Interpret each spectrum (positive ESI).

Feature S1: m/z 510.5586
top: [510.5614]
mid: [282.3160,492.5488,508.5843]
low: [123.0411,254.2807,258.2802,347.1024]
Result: C34H72NO+; most likely C34H71NO as [M+H]+. No structure assigned. Likely class: Organonitrogen compounds. (p = 0.88). Observed at 11.6 min.
Peaks:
258.2802 = C16H36NO+
282.3160 = C19H40N+
492.5488 = C34H70N+ loss of H2O
510.5614 = C34H72NO+ (precursor)
Chance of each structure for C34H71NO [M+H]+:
19% CCCCCCCCCCCCCCCCCC[NH+]([O-])CCCCCCCCCCCCCCCC (in silico)
7% N-ethyl-N-hexadecylhexadecan-1-amine oxide, CCCCCCCCCCCCCCCC[N+]([O-])(CC)CCCCCCCCCCCCCCCC
74% something else

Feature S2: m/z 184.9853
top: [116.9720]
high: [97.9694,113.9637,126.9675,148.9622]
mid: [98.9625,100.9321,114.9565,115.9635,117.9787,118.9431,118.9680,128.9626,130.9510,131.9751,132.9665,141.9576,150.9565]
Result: Reads as inorganic or metal-containing ion. (p = 0.80). Observed at 12.8 min.

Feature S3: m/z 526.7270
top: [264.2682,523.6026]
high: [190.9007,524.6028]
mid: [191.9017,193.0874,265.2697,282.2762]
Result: Reads as inorganic or metal-containing ion. (p = 0.80). Observed at 10.6 min.

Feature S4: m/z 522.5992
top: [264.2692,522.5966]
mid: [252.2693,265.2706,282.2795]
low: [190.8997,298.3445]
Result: Tentative composition C36H76N+. This scan alone may not settle the call. Observed at 10.8 min.

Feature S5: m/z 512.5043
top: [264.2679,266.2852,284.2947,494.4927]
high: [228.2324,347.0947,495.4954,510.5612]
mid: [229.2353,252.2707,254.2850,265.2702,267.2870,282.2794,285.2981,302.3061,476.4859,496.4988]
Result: Probably Cer 32:0;O2, C32H65NO3, as [M+H]+. (p = 0.88). Observed at 10.6 min.
Peaks:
228.2324 = C14H30NO+
254.2850 = C17H36N+
264.2679 = C18H34N+
266.2852 = C18H36N+
282.2794 = C18H36NO+
284.2947 = C18H38NO+
302.3061 = C18H40NO2+
494.4927 = C32H64NO2+ loss of H2O

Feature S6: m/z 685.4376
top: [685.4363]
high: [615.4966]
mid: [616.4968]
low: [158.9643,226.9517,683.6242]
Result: Tentative composition C42H63NaO4P+. Another ion of the same compound would help confirm this. Observed at 11.7 min.

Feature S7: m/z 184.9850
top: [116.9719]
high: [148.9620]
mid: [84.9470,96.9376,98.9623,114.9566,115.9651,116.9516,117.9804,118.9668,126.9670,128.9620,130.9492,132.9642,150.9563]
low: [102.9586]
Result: Reads as inorganic or metal-containing ion. (p = 0.80). Observed at 12.6 min.

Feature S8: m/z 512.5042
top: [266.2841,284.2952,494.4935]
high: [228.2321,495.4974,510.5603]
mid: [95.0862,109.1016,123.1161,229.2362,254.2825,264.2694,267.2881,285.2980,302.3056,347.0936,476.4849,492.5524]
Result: Tentatively the lipid Cer 32:0;O2 (C32H65NO3, [M+H]+). (p = 0.64). Observed at 10.7 min.
Peaks:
95.0862 = C7H11+
109.1016 = C8H13+
123.1161 = C9H15+
228.2321 = C14H30NO+
264.2694 = C18H34N+
266.2841 = C18H36N+
284.2952 = C18H38NO+
302.3056 = C18H40NO2+
494.4935 = C32H64NO2+ loss of H2O

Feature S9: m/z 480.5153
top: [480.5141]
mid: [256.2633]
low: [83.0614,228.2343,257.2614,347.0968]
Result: Composition C32H66NO+; not identified further. This scan alone may not settle the call. (p = 0.96). Observed at 10.8 min.
Peaks:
256.2633 = C16H34NO+
480.5141 = C32H66NO+ (precursor)
Chance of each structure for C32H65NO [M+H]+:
30% N-hexadecylhexadecanamide, CCCCCCCCCCCCCCCCNC(=O)CCCCCCCCCCCCCCC
5% 2-ethyl-N-hexadecyltetradecanamide, CCCCCCCCCCCCCCCCNC(=O)C(CC)CCCCCCCCCCCC
65% something else

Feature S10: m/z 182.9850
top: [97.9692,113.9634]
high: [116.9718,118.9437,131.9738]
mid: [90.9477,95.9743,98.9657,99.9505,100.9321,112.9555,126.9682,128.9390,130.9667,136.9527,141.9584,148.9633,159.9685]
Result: Reads as inorganic or metal-containing ion. (p = 0.80). Observed at 13.2 min.

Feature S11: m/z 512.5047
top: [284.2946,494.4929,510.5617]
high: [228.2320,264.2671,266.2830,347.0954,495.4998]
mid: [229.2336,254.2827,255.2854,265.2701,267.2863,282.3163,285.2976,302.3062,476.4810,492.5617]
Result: Tentatively the lipid Cer 32:0;O2 (C32H65NO3, [M+H]+). (p = 0.61). Observed at 10.7 min.
Peaks:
228.2320 = C14H30NO+
282.3163 = C19H40N+
284.2946 = C18H38NO+
302.3062 = C18H40NO2+
494.4929 = C32H64NO2+ loss of H2O

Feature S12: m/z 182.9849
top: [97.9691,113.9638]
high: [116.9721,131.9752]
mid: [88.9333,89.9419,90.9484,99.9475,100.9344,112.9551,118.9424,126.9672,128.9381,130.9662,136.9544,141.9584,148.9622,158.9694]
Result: Reads as inorganic or metal-containing ion. (p = 0.80). Observed at 13.3 min.

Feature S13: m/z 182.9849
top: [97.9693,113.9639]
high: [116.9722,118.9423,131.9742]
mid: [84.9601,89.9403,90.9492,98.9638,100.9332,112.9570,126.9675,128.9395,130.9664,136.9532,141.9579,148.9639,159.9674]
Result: Reads as inorganic or metal-containing ion. (p = 0.80). Observed at 13.0 min.

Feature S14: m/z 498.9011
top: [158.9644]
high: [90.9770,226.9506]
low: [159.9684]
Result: Reads as salt cluster ion (C7H3O10F6Na6+). (p = 0.96). Observed at 12.5 min.

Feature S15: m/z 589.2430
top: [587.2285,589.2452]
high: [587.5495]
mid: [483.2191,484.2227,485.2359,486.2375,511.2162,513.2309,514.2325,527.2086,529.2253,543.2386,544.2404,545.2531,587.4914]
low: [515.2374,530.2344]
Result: Neutral losses: CO2 to 545.2531, CH2O2 to 543.2386. Formula: undetermined. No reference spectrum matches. Observed at 10.9 min.

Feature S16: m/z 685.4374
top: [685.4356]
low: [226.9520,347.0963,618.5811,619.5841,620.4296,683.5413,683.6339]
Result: Composition C42H63NaO4P+; not identified further. Another ion of the same compound would help confirm this. Observed at 11.5 min.

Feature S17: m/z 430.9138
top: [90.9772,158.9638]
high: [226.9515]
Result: Reads as salt cluster ion (C6H6O12Na7+). (p = 0.84). Observed at 12.4 min.

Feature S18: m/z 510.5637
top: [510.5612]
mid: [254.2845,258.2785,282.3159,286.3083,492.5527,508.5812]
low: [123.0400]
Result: C34H72NO+; most likely C34H71NO as [M+H]+. No structure assigned. Likely class: Organonitrogen compounds. (p = 0.90). Observed at 12.2 min.
Peaks:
254.2845 = C17H36N+
258.2785 = C16H36NO+
282.3159 = C19H40N+
510.5612 = C34H72NO+ (precursor)
Chance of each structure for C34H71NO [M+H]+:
19% CCCCCCCCCCCCCCCCCC[NH+]([O-])CCCCCCCCCCCCCCCC (in silico)
7% N-ethyl-N-hexadecylhexadecan-1-amine oxide, CCCCCCCCCCCCCCCC[N+]([O-])(CC)CCCCCCCCCCCCCCCC
74% something else

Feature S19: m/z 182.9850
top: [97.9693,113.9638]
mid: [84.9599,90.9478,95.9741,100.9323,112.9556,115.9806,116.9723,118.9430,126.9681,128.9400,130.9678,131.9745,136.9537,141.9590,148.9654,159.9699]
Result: Reads as inorganic or metal-containing ion. (p = 0.80). Observed at 13.2 min.

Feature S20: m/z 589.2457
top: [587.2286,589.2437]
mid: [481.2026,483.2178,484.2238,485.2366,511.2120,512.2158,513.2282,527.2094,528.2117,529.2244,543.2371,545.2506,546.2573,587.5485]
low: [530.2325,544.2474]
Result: Tentative composition C35H33N4O5+. Observed at 10.9 min.

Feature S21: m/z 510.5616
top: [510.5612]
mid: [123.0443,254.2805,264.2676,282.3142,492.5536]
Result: Tentative composition C34H72NO+. Observed at 11.0 min.

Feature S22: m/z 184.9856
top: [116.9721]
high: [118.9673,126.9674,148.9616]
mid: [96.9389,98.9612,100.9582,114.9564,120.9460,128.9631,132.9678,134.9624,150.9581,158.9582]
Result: Reads as inorganic or metal-containing ion. (p = 0.80). Observed at 12.6 min.

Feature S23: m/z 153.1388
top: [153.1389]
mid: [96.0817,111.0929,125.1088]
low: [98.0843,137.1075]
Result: Composition C9H17N2+; not identified further. This scan alone may not settle the call. Observed at 11.9 min.

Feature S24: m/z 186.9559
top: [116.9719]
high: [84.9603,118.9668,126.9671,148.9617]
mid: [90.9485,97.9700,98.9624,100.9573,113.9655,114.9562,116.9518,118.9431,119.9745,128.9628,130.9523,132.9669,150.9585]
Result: Reads as inorganic or metal-containing ion. (p = 0.80). Observed at 13.1 min.

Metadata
Species: Kyphosus vaigiensis
Instrument: maXis
Study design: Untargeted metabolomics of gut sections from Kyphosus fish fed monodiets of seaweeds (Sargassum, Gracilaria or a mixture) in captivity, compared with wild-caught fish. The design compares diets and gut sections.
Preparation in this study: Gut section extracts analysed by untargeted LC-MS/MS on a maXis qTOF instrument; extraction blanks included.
Material: gut (foregut or midgut)
Setting: farmed
Treatment: Sargassum diet
Title: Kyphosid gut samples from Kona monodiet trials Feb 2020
Tags: fish, seaweed, digestion, metabolomics
Repository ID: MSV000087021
